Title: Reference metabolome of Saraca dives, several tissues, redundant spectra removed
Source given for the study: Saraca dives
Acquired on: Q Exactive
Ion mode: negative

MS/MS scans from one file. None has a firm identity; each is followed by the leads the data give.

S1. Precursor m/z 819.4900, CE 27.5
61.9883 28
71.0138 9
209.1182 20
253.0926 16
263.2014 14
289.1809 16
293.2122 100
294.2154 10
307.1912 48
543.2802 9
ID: Best ion formula, uncertain: C45H71O13-. Confidence 0.58.
Annotated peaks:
- 71.0138 C3H3O2-
- 209.1182 C12H17O3-
- 253.0926 C9H17O8-
- 263.2014 C17H27O2-
- 289.1809 C18H25O3-
- 293.2122 C18H29O3-
- 307.1912 C18H27O4-
- 543.2802 C27H43O11-

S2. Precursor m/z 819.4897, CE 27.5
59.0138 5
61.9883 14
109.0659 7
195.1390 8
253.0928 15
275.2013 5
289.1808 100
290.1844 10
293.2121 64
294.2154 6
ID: Best ion formula, uncertain: C45H71O13-. Confidence 0.58.
Annotated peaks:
- 59.0138 C2H3O2-
- 109.0659 C7H9O-
- 195.1390 C12H19O2-
- 253.0928 C9H17O8-
- 275.2013 C18H27O2-
- 289.1808 C18H25O3-
- 293.2121 C18H29O3-

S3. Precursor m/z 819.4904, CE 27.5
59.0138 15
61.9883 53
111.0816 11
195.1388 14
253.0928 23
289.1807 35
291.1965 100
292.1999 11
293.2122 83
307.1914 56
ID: Best ion formula, uncertain: C45H71O13-. Confidence 0.50.
Annotated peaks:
- 59.0138 C2H3O2-
- 111.0816 C7H11O-
- 195.1388 C12H19O2-
- 253.0928 C9H17O8-
- 289.1807 C18H25O3-
- 291.1965 C18H27O3-
- 293.2122 C18H29O3-
- 307.1914 C18H27O4-

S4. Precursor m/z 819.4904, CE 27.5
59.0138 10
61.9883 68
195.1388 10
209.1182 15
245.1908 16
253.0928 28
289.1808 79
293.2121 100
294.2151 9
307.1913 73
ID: Best ion formula, uncertain: C45H71O13-. Confidence 0.58.
Annotated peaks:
- 59.0138 C2H3O2-
- 195.1388 C12H19O2-
- 209.1182 C12H17O3-
- 245.1908 C17H25O-
- 253.0928 C9H17O8-
- 289.1808 C18H25O3-
- 293.2121 C18H29O3-
- 307.1913 C18H27O4-

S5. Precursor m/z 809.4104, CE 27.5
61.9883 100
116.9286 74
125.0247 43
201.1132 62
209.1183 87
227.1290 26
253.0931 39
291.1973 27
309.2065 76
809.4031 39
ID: By mass alone: 125.0247 C6H5O3-.

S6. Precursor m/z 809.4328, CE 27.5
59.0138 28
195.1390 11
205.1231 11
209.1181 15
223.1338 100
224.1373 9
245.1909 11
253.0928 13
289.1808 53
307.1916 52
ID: Best ion formula, uncertain: C42H65O15-. Confidence 0.81.
Annotated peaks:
- 59.0138 C2H3O2-
- 195.1390 C12H19O2-
- 205.1231 C13H17O2-
- 209.1181 C12H17O3-
- 223.1338 C13H19O3-
- 245.1909 C17H25O-
- 253.0928 C9H17O8-
- 289.1808 C18H25O3-
- 307.1916 C18H27O4-

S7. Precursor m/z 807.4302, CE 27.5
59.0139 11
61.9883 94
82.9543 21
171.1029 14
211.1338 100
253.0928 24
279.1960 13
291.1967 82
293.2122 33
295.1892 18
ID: By mass alone: 171.1029 C9H15O3-, 59.0139 C2H3O2-.

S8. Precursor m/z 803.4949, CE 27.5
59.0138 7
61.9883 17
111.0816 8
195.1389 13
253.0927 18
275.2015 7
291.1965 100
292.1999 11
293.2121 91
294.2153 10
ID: Best ion formula, uncertain: C45H71O12-. Confidence 0.68.
Annotated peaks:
- 59.0138 C2H3O2-
- 111.0816 C7H11O-
- 195.1389 C12H19O2-
- 253.0927 C9H17O8-
- 275.2015 C18H27O2-
- 291.1965 C18H27O3-
- 293.2121 C18H29O3-

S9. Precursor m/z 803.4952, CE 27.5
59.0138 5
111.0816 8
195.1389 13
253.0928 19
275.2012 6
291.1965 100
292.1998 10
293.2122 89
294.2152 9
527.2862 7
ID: Best ion formula, uncertain: C45H71O12-. Confidence 0.68.
Annotated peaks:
- 59.0138 C2H3O2-
- 111.0816 C7H11O-
- 195.1389 C12H19O2-
- 253.0928 C9H17O8-
- 275.2012 C18H27O2-
- 291.1965 C18H27O3-
- 293.2122 C18H29O3-
- 527.2862 C27H43O10-

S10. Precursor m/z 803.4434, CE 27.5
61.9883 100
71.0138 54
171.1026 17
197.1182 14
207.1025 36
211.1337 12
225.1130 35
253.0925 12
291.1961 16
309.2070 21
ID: By mass alone: 171.1026 C9H15O3-, 71.0138 C3H3O2-.

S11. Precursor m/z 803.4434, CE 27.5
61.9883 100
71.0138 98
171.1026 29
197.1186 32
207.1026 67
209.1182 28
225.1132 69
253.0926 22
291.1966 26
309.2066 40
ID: Best ion formula, uncertain: C40H67O16-. Confidence 0.63.
Annotated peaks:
- 71.0138 C3H3O2-
- 171.1026 C9H15O3-
- 197.1186 C11H17O3-
- 207.1026 C12H15O3-
- 209.1182 C12H17O3-
- 225.1132 C12H17O4-
- 253.0926 C9H17O8-
- 291.1966 C18H27O3-
- 309.2066 C18H29O4-

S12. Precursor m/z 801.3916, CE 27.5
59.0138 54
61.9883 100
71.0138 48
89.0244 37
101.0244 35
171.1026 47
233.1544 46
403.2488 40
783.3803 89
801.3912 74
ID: Best ion formula, uncertain: C39H61O17-. Confidence 0.56.
Annotated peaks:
- 59.0138 C2H3O2-
- 71.0138 C3H3O2-
- 89.0244 C3H5O3-
- 101.0244 C4H5O3-
- 171.1026 C9H15O3-
- 233.1544 C15H21O2-
- 403.2488 C24H35O5-
- 783.3803 C39H59O16- (H2O lost)
- 801.3912 C39H61O17- precursor

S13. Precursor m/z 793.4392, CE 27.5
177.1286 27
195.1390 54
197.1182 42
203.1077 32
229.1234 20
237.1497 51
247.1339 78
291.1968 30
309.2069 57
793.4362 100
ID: Best ion formula, uncertain: C42H65O14-. Confidence 0.59.
Annotated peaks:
- 177.1286 C12H17O-
- 195.1390 C12H19O2-
- 197.1182 C11H17O3-
- 203.1077 C13H15O2-
- 229.1234 C15H17O2-
- 237.1497 C14H21O3-
- 247.1339 C15H19O3-
- 291.1968 C18H27O3-
- 309.2069 C18H29O4-
- 793.4362 C42H65O14- precursor

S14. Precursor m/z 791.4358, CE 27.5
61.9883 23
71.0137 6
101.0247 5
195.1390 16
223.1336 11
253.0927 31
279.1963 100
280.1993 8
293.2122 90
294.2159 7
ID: By mass alone: 101.0247 C4H5O3-, 71.0137 C3H3O2-.

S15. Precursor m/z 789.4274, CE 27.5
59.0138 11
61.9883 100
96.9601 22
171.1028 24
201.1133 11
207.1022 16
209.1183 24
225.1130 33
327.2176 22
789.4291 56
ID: Best ion formula, uncertain: C39H65O16-. Confidence 0.81.
Annotated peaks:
- 59.0138 C2H3O2-
- 171.1028 C9H15O3-
- 201.1133 C10H17O4-
- 207.1022 C12H15O3-
- 209.1183 C12H17O3-
- 225.1130 C12H17O4-
- 327.2176 C18H31O5-
- 789.4291 C39H65O16- precursor

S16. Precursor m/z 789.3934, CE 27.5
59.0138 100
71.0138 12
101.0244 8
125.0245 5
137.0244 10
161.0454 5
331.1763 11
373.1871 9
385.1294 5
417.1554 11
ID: By mass alone: 101.0244 C4H5O3-, 71.0138 C3H3O2-, 59.0138 C2H3O2-.

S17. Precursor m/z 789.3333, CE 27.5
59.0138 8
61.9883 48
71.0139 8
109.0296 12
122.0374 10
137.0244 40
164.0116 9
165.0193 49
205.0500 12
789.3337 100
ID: By mass alone: 109.0296 C6H5O2-, 71.0139 C3H3O2-, 59.0138 C2H3O2-.

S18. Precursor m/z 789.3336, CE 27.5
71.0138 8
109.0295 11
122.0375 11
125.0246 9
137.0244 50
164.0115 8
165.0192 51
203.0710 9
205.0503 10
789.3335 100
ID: By mass alone: 125.0246 C6H5O3-, 109.0295 C6H5O2-, 71.0138 C3H3O2-.

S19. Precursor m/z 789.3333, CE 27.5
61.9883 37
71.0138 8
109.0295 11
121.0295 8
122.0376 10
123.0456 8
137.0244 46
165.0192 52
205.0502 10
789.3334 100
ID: By mass alone: 123.0456 C7H7O2-, 109.0295 C6H5O2-, 71.0138 C3H3O2-.

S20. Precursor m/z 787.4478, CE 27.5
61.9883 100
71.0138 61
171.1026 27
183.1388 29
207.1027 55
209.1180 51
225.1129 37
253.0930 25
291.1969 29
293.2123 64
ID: By mass alone: 171.1026 C9H15O3-, 71.0138 C3H3O2-.

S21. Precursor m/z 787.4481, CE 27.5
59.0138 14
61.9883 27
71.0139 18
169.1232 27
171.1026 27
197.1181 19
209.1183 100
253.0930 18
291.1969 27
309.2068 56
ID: By mass alone: 171.1026 C9H15O3-, 169.1232 C10H17O2-, 71.0139 C3H3O2-, 59.0138 C2H3O2-.

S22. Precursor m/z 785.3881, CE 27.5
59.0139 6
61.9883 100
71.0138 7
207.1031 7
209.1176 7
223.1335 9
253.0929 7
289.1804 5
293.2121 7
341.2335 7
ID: By mass alone: 71.0138 C3H3O2-, 59.0139 C2H3O2-.

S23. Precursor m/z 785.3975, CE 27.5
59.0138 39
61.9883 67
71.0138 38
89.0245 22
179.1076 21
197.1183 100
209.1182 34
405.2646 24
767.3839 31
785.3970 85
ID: By mass alone: 89.0245 C3H5O3-, 71.0138 C3H3O2-, 59.0138 C2H3O2-. Commonly read as 89.0245 (lactate), though other structures fit.

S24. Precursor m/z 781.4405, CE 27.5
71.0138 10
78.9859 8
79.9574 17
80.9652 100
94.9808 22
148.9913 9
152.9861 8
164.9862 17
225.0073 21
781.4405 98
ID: A weak lead: SQDG 29:1;O2, C38H70O14S, [M-H]-. Confidence 0.51.
Annotated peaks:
- 71.0138 C3H3O2-
- 78.9859 CH3O2S-
- 80.9652 HO3S-
- 94.9808 CH3O3S-
- 148.9913 C4H5O4S-
- 152.9861 C3H5O5S-
- 164.9862 C4H5O5S-
- 225.0073 C6H9O7S-
- 781.4405 C38H69O14S- precursor

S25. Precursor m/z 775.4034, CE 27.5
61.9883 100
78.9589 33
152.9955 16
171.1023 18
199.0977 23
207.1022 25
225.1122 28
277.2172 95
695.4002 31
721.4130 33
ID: Unassigned.

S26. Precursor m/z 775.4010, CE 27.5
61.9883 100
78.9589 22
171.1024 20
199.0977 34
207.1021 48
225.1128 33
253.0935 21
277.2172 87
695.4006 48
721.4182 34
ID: Unassigned.

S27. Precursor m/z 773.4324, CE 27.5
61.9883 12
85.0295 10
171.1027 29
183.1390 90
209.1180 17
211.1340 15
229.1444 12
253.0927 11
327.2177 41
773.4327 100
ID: By mass alone: 171.1027 C9H15O3-, 85.0295 C4H5O2-.

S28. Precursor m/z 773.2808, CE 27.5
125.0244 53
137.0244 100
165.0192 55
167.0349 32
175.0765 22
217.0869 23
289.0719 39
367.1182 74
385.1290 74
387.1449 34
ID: By mass alone: 125.0244 C6H5O3-.

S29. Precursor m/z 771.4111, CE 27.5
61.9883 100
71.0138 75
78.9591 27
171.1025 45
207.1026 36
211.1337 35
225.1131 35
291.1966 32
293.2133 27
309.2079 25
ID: By mass alone: 171.1025 C9H15O3-, 71.0138 C3H3O2-.

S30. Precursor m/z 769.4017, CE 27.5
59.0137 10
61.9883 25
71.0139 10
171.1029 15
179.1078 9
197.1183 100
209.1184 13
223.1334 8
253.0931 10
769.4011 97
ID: By mass alone: 171.1029 C9H15O3-, 71.0139 C3H3O2-, 59.0137 C2H3O2-.

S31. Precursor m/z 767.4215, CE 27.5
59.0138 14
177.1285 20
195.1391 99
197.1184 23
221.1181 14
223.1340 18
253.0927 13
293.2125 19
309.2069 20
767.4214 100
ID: Best ion formula, uncertain: C40H63O14-. Confidence 0.63.
Annotated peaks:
- 59.0138 C2H3O2-
- 177.1285 C12H17O-
- 195.1391 C12H19O2-
- 197.1184 C11H17O3-
- 221.1181 C13H17O3-
- 223.1340 C13H19O3-
- 253.0927 C9H17O8-
- 293.2125 C18H29O3-
- 309.2069 C18H29O4-
- 767.4214 C40H63O14- precursor

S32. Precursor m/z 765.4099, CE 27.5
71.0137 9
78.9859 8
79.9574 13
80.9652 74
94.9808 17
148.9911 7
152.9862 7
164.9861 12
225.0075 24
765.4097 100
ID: Best ion formula, uncertain: C37H65O14S-. Confidence 0.50.
Annotated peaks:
- 71.0137 C3H3O2-
- 78.9859 CH3O2S-
- 80.9652 HO3S-
- 94.9808 CH3O3S-
- 148.9911 C4H5O4S-
- 152.9862 C3H5O5S-
- 164.9861 C4H5O5S-
- 225.0075 C6H9O7S-
- 765.4097 C37H65O14S- precursor

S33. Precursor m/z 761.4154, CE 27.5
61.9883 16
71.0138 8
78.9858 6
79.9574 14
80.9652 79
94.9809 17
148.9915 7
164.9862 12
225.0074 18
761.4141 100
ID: Best ion formula, uncertain: C38H65O13S-. Confidence 0.56.
Annotated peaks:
- 71.0138 C3H3O2-
- 78.9858 CH3O2S-
- 80.9652 HO3S-
- 94.9809 CH3O3S-
- 148.9915 C4H5O4S-
- 164.9862 C4H5O5S-
- 225.0074 C6H9O7S-
- 761.4141 C38H65O13S- precursor

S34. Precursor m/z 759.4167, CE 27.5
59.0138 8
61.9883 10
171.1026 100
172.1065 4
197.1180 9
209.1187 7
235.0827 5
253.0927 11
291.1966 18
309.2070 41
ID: Best ion formula, uncertain: C38H63O15-. Confidence 0.51.
Annotated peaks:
- 59.0138 C2H3O2-
- 171.1026 C9H15O3-
- 197.1180 C11H17O3-
- 209.1187 C12H17O3-
- 235.0827 C9H15O7-
- 253.0927 C9H17O8-
- 291.1966 C18H27O3-
- 309.2070 C18H29O4-
